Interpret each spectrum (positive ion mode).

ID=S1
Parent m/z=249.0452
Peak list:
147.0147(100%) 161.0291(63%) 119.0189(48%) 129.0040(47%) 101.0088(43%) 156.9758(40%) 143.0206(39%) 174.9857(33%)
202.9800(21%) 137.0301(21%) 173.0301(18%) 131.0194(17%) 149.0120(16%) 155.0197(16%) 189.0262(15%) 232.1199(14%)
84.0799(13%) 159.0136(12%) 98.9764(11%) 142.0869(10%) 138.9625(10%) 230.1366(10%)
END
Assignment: No confident match or formula. Retention 0.3 min.

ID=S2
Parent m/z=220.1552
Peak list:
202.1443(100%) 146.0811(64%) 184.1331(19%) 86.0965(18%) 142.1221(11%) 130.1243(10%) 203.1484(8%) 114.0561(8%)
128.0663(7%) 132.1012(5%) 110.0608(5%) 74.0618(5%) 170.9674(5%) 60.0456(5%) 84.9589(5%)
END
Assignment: Losses from the precursor: H2O to 202.1443, 2 H2O to 184.1331. [M+H]+ of C10H21NO4; best candidate, uncertain: Miglustat, CCCCN1CC(O)C(O)C(O)C1CO. Retention 1.0 min.
Candidates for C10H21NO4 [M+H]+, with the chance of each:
51% Miglustat, CCCCN1CC(O)C(O)C(O)C1CO
4% CCCCCN1CC(O)C(O)C(O)C1O (in silico)
45% none of these

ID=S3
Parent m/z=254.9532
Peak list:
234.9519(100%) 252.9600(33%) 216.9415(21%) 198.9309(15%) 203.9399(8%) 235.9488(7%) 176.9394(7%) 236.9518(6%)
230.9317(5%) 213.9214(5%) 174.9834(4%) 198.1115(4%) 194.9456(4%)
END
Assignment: Likely inorganic or metal-containing ion. Retention 2.4 min.

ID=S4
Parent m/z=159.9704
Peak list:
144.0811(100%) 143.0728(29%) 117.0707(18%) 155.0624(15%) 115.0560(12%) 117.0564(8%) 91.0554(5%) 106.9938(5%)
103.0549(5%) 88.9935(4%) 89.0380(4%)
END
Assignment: No confident match or formula. Retention 2.4 min.

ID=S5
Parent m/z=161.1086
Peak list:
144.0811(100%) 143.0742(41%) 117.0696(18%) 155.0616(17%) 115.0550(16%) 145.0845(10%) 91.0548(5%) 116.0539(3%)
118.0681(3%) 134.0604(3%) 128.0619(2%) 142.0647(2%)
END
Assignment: Losses from the precursor: NH3 to 144.0811. [M+H]+ of C10H12N2, probably Tryptamine, NCCc1c[nH]c2ccccc12. Retention 2.6 min.
Candidates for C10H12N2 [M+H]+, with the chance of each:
83% Tryptamine, NCCc1c[nH]c2ccccc12
17% none of these

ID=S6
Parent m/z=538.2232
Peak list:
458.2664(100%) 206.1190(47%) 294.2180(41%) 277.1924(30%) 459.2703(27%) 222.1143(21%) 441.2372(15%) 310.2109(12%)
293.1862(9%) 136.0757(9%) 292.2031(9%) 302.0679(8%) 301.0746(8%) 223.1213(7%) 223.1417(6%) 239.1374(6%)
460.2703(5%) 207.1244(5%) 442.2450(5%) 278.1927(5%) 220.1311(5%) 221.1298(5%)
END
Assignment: Losses from the precursor: SO3 to 458.2664. C25H36N3O8S+; most likely C25H35N3O8S as [M+H]+. No structure assigned. Retention 3.3 min.

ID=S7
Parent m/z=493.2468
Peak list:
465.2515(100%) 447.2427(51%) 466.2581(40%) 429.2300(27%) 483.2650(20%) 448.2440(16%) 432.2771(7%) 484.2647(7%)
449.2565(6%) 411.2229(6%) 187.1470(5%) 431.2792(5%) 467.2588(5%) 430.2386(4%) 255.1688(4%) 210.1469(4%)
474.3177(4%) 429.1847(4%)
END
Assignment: Losses from the precursor: CO to 465.2515, CH2O2 to 447.2427, CH2O2 + H2O to 429.2300. Retention 5.2 min.

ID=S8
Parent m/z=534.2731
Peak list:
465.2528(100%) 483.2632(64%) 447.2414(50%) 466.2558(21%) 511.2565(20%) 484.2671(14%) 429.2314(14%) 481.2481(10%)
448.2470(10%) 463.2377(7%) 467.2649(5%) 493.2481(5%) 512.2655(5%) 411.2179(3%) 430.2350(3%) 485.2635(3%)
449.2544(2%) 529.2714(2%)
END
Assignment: Formula candidates: C28H40NO9+ (score 0.13, explains 86%). Retention 5.2 min.

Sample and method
Source: Mus musculus
Acquired on: maXis
Preparation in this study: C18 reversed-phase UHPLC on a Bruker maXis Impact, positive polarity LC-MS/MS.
Study design: Mouse samples analysed by C18 reversed-phase LC-MS/MS in 96-well plate format as part of a SEED project.
Method: C18 reversed-phase UHPLC, positive mode, maXis Impact
Title: SEED - select analysis files
Tags: SEED
Accession: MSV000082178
